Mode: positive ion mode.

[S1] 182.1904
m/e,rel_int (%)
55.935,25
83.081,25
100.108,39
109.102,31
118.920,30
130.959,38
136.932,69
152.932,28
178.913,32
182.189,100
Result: No formula scored well. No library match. Eluted at 8.5 min.

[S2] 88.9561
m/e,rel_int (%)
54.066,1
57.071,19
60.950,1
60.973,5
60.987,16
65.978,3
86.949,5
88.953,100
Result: Reads as inorganic or metal-containing ion. Eluted at 8.3 min.

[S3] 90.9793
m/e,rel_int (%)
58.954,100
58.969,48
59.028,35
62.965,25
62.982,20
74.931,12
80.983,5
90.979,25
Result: Reads as inorganic or metal-containing ion. Eluted at 8.5 min.

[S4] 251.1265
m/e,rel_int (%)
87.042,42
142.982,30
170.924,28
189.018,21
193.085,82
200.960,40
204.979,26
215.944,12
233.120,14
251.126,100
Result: Best ion formula, uncertain: C12H20NaO4+. Eluted at 8.1 min.

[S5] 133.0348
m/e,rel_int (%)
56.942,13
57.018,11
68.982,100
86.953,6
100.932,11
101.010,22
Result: Likely magnesium adduct ion: MgC3H9O4+. Eluted at 9.1 min.

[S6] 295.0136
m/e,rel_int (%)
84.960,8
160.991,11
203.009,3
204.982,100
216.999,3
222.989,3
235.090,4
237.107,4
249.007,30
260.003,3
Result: Reads as inorganic or metal-containing ion. Eluted at 8.7 min.

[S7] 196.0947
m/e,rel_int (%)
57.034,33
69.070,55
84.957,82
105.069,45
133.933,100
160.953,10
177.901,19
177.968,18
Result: Composition C8H15NNaO3+; not identified further. This ion alone may not settle the call. Much of the strong signal is not assigned to this ion. Eluted at 8.2 min.

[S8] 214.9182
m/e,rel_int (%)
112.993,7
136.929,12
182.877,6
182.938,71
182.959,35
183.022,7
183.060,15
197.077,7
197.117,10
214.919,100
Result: Reads as inorganic or metal-containing ion. A better scan would help confirm this. Eluted at 8.5 min.

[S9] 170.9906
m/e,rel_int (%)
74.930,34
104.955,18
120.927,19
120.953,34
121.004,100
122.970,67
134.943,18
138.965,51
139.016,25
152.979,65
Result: Reads as inorganic or metal-containing ion. Eluted at 8.3 min.

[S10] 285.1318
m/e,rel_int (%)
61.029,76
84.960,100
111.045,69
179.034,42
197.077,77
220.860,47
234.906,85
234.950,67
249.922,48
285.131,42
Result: No formula scored well. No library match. Eluted at 8.5 min.

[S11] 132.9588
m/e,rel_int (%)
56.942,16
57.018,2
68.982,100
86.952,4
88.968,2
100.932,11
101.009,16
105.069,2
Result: Reads as inorganic or metal-containing ion. Eluted at 8.5 min.

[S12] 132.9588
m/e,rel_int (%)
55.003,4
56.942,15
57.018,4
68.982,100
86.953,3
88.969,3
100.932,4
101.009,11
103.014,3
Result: Reads as inorganic or metal-containing ion. Eluted at 9.0 min.

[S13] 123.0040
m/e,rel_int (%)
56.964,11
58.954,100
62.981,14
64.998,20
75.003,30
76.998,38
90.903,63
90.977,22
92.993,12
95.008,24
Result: Reads as inorganic or metal-containing ion. A better scan would help confirm this. Eluted at 8.1 min.

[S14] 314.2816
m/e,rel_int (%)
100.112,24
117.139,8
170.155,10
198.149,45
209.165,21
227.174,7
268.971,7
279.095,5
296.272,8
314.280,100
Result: Precursor loses H2O to 296.272. Candidate ion formulas, none certain: C17H36N3O2+ (score 0.53, explains 45%). If right, neutral C17H35N3O2, [M+H]+. Under C17H36N3O2+: fragments: 296.272 C17H34N3O+, 198.149 C11H20NO2+, 170.155 C10H20NO+, 117.139 C6H17N2+, 100.112 C6H14N+. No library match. Eluted at 9.0 min.

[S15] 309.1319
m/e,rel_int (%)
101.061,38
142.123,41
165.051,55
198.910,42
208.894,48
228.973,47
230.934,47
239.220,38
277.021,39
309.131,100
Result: No formula scored well. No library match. Eluted at 8.6 min.

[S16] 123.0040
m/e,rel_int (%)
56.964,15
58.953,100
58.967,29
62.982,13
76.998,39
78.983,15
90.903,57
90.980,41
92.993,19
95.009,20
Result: Reads as inorganic or metal-containing ion. A better scan would help confirm this. Eluted at 8.6 min.

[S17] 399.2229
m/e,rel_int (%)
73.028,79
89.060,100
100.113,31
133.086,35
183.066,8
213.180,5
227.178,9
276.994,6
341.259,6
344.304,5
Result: Tentatively O=C(O)CCOCCOCCOCCOCCOCCOCCOCCO (C17H34O10, [M+H]+). Eluted at 8.3 min.
Peaks: 183.066 C9H11O4+; 133.086 C6H13O3+; 89.060 C4H9O2+; 73.028 C3H5O2+
Possible structures for C17H34O10 [M+H]+ (probability): O=C(O)CCOCCOCCOCCOCCOCCOCCOCCO 0.68; something else 0.32

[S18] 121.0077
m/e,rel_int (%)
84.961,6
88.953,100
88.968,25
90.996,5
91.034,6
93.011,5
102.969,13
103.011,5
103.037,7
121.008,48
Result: Reads as inorganic or metal-containing ion. Eluted at 8.4 min.

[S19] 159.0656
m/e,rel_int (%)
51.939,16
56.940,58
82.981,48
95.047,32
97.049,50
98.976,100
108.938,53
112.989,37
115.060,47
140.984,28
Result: Best ion formula, uncertain: C7H11O4+. A better scan would help confirm this. Much of the strong signal is not assigned to this ion. Eluted at 8.5 min.

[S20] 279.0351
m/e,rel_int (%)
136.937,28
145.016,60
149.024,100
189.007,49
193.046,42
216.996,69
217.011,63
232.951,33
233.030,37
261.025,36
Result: Precursor loses H2O to 261.025, CH2O2 to 233.030. No formula scored well. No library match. Eluted at 8.7 min.

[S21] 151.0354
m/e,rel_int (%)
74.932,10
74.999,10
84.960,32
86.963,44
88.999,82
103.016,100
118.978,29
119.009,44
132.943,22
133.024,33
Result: Precursor loses H2O to 133.024, CH4O to 119.009. No formula scored well. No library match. Eluted at 8.1 min.

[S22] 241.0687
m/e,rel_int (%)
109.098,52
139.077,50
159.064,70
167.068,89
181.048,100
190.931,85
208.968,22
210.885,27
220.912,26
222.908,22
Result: Tentatively triacetin, CC(=O)OCC(COC(C)=O)OC(C)=O or a related isomer (C9H14O6, [M+Na]+). Eluted at 8.5 min.

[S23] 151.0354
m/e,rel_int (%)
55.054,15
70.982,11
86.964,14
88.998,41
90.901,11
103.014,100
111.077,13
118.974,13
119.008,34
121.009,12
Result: Precursor loses CH4O to 119.008. Candidate ion formulas, none certain: C3H7N2O5+ (score 0.62, explains 36%). If right, neutral C3H6N2O5, [M+H]+. Under C3H7N2O5+: fragment formulas: 119.008 C2H3N2O4+, 103.014 C2H3N2O3+. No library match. Eluted at 8.6 min.

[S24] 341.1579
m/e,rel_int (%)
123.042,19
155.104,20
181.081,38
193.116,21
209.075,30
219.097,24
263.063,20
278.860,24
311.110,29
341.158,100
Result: Best ion formula, uncertain: C15H26NaO7+. This spectrum alone may not be enough to confirm it. Eluted at 8.9 min.

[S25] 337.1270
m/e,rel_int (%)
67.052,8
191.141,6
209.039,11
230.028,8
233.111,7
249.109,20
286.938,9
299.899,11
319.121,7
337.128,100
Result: Best ion formula, uncertain: C15H22NaO7+. Eluted at 8.6 min.

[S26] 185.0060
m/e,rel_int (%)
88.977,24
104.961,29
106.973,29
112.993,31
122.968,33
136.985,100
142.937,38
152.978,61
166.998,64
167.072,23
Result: Reads as inorganic or metal-containing ion. Eluted at 9.0 min.

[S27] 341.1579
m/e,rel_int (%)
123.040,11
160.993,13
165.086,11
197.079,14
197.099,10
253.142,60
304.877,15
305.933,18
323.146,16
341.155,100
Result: Precursor loses H2O to 323.146. No formula scored well. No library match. Eluted at 8.2 min.

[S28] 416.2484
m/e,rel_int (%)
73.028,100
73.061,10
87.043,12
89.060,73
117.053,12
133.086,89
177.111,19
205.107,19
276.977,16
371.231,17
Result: Ion C17H38NO10+, likely [M+NH4]+ of C17H34O10; structure open. Eluted at 8.3 min.
Peaks: 371.231 C16H35O9+ (CH3NO lost); 205.107 C9H17O5+; 177.111 C8H17O4+; 133.086 C6H13O3+; 89.060 C4H9O2+; 73.028 C3H5O2+
Possible structures for C17H34O10 [M+NH4]+ (probability): O=COCCOCCOCCOCCOCCOCCOCCOCCO (in silico) 0.20; something else 0.80

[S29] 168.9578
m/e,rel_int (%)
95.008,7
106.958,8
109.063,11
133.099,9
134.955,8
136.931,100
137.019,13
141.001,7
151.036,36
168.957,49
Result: Reads as inorganic or metal-containing ion. A better scan would help confirm this. Eluted at 8.9 min.

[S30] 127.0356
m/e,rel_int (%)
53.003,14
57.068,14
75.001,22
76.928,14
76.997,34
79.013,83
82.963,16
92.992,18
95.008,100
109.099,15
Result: Likely magnesium adduct ion: MgC3H7N2O2+. A better scan would help confirm this. Eluted at 8.2 min.

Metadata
Organism: Mus musculus
Acquired on: 6545 Q-TOF LC/MS
Material: bronchoalveolar lavage fluid
Treatment: IL-4 engineered extracellular vesicles
Extract: chloroform-methanol-water (1:3:1)
Health: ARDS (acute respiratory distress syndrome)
Latitude and longitude as deposited: 40.00 N, 83.02 W
Dataset: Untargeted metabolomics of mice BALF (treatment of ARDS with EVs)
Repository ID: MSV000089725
